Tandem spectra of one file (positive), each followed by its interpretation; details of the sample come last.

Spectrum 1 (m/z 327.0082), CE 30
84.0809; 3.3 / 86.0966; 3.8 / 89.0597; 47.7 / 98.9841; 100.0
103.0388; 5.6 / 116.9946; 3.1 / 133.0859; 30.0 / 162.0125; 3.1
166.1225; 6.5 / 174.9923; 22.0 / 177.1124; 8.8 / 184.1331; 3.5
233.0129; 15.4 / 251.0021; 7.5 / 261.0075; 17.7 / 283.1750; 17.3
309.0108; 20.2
Ion C9H19Cl3O4P+, likely [M+H]+ of C9H18Cl3O4P; structure open. The spectrum may be mixed. Eluted at 293 s.

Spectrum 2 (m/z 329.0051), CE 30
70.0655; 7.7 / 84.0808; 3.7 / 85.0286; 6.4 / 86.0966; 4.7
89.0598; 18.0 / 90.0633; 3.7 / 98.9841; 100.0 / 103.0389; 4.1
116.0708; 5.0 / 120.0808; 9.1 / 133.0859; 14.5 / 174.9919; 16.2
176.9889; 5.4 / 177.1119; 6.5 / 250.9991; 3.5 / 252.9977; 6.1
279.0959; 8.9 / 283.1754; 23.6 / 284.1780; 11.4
Tentative composition C9H19Cl3O4P+. What was isolated is the M+2 isotope of that ion. The spectrum may be mixed. Eluted at 293 s.

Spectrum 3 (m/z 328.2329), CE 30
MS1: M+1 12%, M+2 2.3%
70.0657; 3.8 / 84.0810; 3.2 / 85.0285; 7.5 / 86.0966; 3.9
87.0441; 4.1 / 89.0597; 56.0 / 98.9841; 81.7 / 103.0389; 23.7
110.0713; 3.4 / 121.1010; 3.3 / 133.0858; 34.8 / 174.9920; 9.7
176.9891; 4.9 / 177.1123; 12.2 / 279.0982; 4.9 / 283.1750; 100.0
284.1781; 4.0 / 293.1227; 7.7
Tentative composition C14H34NO7+. Eluted at 293 s.
Fragment ions: 283.1750 = C12H27O7+ (C2H7N lost); 177.1123 = C8H17O4+; 133.0858 = C6H13O3+; 103.0389 = C4H7O3+; 89.0597 = C4H9O2+; 87.0441 = C4H7O2+; 85.0285 = C4H5O2+
Chance of each structure for C14H30O7 [M+NH4]+: 0.51 CCOCCOCCOCCOCCOCCOCCO; 0.49 none of these

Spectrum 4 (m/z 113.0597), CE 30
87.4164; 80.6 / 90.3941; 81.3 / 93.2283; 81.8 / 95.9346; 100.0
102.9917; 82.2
Tentative composition C6H9O2+. Possibly formed in the source. Some main peaks are unassigned, so the spectrum may be mixed. The spectrum may be mixed. Eluted at 295 s.

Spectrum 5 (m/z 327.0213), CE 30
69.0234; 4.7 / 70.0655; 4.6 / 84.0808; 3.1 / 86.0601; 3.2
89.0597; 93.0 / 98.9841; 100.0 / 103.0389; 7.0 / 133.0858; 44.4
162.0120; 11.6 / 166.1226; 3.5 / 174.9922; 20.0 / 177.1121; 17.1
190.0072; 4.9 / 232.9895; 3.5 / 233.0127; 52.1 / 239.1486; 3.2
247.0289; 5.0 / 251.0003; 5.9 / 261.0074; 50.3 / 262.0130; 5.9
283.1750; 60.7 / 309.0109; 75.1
Tentative composition C11H11N4O4S2+. A better scan would help confirm this. The spectrum may be mixed. Eluted at 296 s.

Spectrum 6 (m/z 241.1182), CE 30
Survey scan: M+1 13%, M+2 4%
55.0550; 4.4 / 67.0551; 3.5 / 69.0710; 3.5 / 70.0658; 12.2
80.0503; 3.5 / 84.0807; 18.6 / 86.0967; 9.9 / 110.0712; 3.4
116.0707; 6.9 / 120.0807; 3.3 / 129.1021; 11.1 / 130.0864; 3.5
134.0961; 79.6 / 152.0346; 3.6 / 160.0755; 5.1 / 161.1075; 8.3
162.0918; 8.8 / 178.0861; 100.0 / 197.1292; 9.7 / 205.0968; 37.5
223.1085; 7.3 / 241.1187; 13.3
Tentative composition C11H17N2O4+. A better scan would help confirm this. Eluted at 296 s.
Fragment ions: 241.1187 = precursor; 205.0968 = C11H13N2O2+ (2 H2O lost); 197.1292 = C10H17N2O2+ (CO2 lost); 178.0861 = C10H12NO2+ (CH5NO2 lost); 162.0918 = C10H12NO+ (CH5NO3 lost); 161.1075 = C10H13N2+ (CH4O4 lost); 160.0755 = C10H10NO+ (CH7NO3 lost); 134.0961 = C9H12N+; 129.1021 = C6H13N2O+; 116.0707 = C5H10NO2+; 86.0967 = C5H12N+; 84.0807 = C5H10N+; 70.0658 = C4H8N+; 55.0550 = C4H7+

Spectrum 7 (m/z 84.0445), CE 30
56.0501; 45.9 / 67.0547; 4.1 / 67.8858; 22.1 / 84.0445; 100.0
Ion C4H6NO+, likely [M+H]+ of C4H5NO; structure open. A better scan would help confirm this. The spectrum may be mixed. Eluted at 296 s.
Fragment ions: 84.0445 = precursor; 56.0501 = C3H6N+ (CO lost)

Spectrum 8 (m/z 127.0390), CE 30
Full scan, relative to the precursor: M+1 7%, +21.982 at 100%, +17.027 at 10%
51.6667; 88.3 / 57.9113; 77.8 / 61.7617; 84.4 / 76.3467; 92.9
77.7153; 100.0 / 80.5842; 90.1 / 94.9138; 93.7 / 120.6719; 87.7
Tentative composition C6H7O3+. Another ion of the same compound would help confirm this. Some main peaks are unassigned, so the spectrum may be mixed. Eluted at 297 s.

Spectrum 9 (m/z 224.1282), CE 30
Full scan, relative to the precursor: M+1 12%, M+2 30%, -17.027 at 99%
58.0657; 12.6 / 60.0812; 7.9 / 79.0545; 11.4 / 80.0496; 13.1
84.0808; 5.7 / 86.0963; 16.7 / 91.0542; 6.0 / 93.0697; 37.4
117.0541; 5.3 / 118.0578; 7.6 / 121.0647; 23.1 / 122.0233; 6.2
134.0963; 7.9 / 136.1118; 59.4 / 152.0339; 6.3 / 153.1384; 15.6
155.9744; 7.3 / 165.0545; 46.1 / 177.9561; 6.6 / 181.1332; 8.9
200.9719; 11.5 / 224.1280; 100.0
Tentative composition C12H18NO3+. Eluted at 298 s.
Fragment ions: 224.1280 = precursor; 165.0545 = C9H9O3+ (C3H9N lost); 152.0339 = C7H6NO3+ (C5H12 lost); 136.1118 = C9H14N+ (C3H4O3 lost); 134.0963 = C9H12N+ (C3H6O3 lost); 122.0233 = C6H4NO2+; 121.0647 = C8H9O+; 117.0541 = C5H9O3+; 93.0697 = C7H9+; 91.0542 = C7H7+; 86.0963 = C5H12N+; 84.0808 = C5H10N+; 80.0496 = C5H6N+; 79.0545 = C6H7+; 60.0812 = C3H10N+; 58.0657 = C3H8N+

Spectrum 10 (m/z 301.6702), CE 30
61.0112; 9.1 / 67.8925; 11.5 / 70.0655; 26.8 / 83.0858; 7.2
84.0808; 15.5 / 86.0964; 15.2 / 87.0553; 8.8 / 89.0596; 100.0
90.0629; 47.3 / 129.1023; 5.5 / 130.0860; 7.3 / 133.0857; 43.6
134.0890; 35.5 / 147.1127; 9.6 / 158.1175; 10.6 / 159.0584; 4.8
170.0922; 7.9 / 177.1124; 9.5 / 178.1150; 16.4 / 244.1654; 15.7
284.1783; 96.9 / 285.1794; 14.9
Small ions: 89.0596 C4H9O2+, 87.0553 C3H7N2O+, 86.0964 C5H12N+, 84.0808 C5H10N+, 83.0858 C6H11+, 70.0655 C4H8N+. Commonly read as 89.0596 (polyethylene glycol unit), 86.0964 (leucine or isoleucine immonium), 84.0808 (lysine or pipecolate immonium), though other structures fit. The spectrum may be mixed. Eluted at 298 s.

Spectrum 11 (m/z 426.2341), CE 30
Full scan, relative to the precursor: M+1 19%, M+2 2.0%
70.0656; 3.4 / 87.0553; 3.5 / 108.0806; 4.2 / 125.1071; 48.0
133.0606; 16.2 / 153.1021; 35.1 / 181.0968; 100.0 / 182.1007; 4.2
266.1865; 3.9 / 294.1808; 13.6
Small ions: 153.1021 C8H13N2O+, 125.1071 C7H13N2+. Formula candidates: C19H32N5O6+ 0.33. Eluted at 299 s.

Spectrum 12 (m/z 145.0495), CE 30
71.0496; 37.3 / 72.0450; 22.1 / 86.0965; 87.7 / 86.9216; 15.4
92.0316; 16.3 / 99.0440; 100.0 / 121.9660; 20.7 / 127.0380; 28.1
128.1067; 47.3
Neutral losses: CH2O2 to 99.0440, C2H2O3 to 71.0496. Small ions: 99.0440 C5H7O2+, 72.0450 C3H6NO+, 71.0496 C4H7O+. The spectrum may be mixed. Eluted at 299 s.

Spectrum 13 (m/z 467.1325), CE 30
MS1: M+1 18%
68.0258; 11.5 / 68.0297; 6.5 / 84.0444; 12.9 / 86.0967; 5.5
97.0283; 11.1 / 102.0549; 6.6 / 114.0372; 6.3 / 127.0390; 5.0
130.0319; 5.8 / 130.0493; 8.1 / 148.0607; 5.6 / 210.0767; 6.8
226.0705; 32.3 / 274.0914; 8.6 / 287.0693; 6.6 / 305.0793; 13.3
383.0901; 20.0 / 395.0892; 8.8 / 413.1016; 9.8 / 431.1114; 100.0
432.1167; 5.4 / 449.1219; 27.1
Neutral losses: H2O to 449.1219, 2 H2O to 431.1114, C6H10O5 to 305.0793. Formula candidates: C17H27N2O11S+ 0.89. The first would be C17H26N2O11S as [M+H]+. Under C17H27N2O11S+: peaks explained: 449.1219 C17H25N2O10S+, 431.1114 C17H23N2O9S+, 413.1016 C17H21N2O8S+, 395.0892 C17H19N2O7S+, 383.0901 C16H19N2O7S+, 305.0793 C11H17N2O6S+, 287.0693 C11H15N2O5S+, 274.0914 C11H16NO7+, 226.0705 C10H12NO5+, 210.0767 C10H12NO4+, 148.0607 C5H10NO4+, 130.0493 C5H8NO3+, 130.0319 C5H8NOS+, 127.0390 C6H7O3+, 114.0372 C5H8NS+, 102.0549 C4H8NO2+, 97.0283 C5H5O2+, 86.0967 C5H12N+, 84.0444 C4H6NO+. Eluted at 300 s.

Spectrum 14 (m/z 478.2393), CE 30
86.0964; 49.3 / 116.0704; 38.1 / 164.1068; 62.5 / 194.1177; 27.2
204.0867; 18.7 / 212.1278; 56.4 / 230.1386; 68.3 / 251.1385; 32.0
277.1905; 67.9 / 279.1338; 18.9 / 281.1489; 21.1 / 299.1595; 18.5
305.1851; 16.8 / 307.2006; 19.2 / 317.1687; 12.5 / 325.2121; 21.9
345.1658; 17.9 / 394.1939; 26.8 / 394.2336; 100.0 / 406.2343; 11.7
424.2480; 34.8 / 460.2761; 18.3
Ion C20H36N3O10+, likely [M+H]+ of C20H35N3O10; structure open. A better scan would help confirm this. The spectrum may be mixed. Eluted at 300 s.
Fragment ions: 345.1658 = C15H25N2O7+; 325.2121 = C17H29N2O4+; 307.2006 = C17H27N2O3+; 305.1851 = C17H25N2O3+; 299.1595 = C14H23N2O5+; 281.1489 = C14H21N2O4+; 277.1905 = C16H25N2O2+; 251.1385 = C13H19N2O3+; 230.1386 = C11H20NO4+; 212.1278 = C11H18NO3+; 204.0867 = C8H14NO5+; 194.1177 = C11H16NO2+; 164.1068 = C10H14NO+; 116.0704 = C5H10NO2+; 86.0964 = C5H12N+

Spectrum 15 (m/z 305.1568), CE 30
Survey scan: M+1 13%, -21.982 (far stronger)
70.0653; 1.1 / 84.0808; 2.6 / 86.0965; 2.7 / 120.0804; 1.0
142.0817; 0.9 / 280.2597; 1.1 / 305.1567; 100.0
Tentatively fenoterol, CC(Cc1ccc(O)cc1)NCC(O)c1cc(O)cc(O)c1 (C17H21NO4, [M+H]+). What was isolated is the M+1 isotope of that ion. Eluted at 301 s.

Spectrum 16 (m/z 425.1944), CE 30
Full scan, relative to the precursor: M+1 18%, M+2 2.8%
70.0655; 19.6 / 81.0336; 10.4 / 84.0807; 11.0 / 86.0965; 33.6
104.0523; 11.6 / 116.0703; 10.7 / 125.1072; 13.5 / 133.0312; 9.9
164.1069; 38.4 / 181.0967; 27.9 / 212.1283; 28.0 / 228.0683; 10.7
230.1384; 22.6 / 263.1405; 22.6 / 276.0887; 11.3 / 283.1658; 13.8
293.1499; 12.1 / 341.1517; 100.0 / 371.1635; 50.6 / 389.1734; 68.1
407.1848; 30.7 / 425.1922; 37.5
Tentative composition C17H33N2O8S+. Eluted at 301 s.
Fragment ions: 425.1922 = precursor; 407.1848 = C17H31N2O7S+ (H2O lost); 389.1734 = C17H29N2O6S+ (2 H2O lost); 371.1635 = C17H27N2O5S+ (3 H2O lost); 341.1517 = C16H25N2O4S+ (CH8O4 lost); 293.1499 = C15H21N2O4+; 283.1658 = C14H23N2O4+; 276.0887 = C11H18NO5S+; 230.1384 = C11H20NO4+; 228.0683 = C10H14NO3S+; 212.1283 = C11H18NO3+; 181.0967 = C9H13N2O2+; 164.1069 = C10H14NO+; 133.0312 = C5H9O2S+; 125.1072 = C7H13N2+; 116.0703 = C5H10NO2+; 104.0523 = C4H10NS+; 86.0965 = C5H12N+; 84.0807 = C5H10N+; 81.0336 = C5H5O+; 70.0655 = C4H8N+

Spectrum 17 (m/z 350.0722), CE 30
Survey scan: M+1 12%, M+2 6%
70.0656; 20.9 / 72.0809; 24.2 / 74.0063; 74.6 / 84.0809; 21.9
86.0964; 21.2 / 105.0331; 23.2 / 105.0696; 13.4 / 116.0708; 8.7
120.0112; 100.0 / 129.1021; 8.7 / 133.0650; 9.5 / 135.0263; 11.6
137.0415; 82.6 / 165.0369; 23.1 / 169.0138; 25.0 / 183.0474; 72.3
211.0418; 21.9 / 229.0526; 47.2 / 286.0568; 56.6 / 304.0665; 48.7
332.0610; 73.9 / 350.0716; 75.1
Ion C13H20NO6S2+, likely [M+H]+ of C13H19NO6S2; structure open. Eluted at 301 s.
Fragment ions: 350.0716 = precursor; 332.0610 = C13H18NO5S2+ (H2O lost); 304.0665 = C12H18NO4S2+ (CH2O2 lost); 286.0568 = C12H16NO3S2+ (CH2O2 + H2O lost); 229.0526 = C10H13O4S+; 211.0418 = C10H11O3S+; 183.0474 = C9H11O2S+; 165.0369 = C9H9OS+; 137.0415 = C8H9S+; 135.0263 = C8H7S+; 133.0650 = C9H9O+; 120.0112 = C3H6NO2S+; 116.0708 = C5H10NO2+; 105.0696 = C8H9+; 105.0331 = C7H5O+; 86.0964 = C5H12N+; 84.0809 = C5H10N+; 74.0063 = C2H4NS+; 72.0809 = C4H10N+; 70.0656 = C4H8N+

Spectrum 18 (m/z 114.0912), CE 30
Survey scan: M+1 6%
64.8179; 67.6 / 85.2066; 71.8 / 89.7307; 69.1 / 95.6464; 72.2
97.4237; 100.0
Tentative composition C6H12NO+. A better scan would help confirm this. Some main peaks are unassigned, so the spectrum may be mixed. Eluted at 302 s.

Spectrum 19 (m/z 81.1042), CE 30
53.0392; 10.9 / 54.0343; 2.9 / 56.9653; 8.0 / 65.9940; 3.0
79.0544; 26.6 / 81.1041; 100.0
Not annotated. The spectrum may be mixed. Eluted at 302 s.

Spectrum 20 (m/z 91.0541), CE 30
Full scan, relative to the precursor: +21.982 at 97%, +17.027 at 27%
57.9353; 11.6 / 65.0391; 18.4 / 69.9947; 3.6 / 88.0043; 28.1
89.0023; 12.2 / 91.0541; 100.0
Tentative composition C7H7+. A better scan would help confirm this. Eluted at 302 s.

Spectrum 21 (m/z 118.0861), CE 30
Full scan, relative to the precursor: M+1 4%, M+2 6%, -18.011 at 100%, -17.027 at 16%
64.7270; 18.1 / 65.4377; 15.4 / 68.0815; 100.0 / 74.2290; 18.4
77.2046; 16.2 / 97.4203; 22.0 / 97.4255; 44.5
Tentative composition C5H12NO2+. A better scan would help confirm this. Some main peaks are unassigned, so the spectrum may be mixed. Eluted at 303 s.

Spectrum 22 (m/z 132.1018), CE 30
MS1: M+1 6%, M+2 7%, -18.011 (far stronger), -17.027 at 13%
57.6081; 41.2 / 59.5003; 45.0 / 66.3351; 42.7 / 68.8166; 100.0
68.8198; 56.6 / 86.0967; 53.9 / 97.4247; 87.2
Composition C6H14NO2+; not identified further. A better scan would help confirm this. Some main peaks are unassigned, so the spectrum may be mixed. Eluted at 304 s.

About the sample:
MS platform: Thermo Scientific Q Exactive Plus
MassIVE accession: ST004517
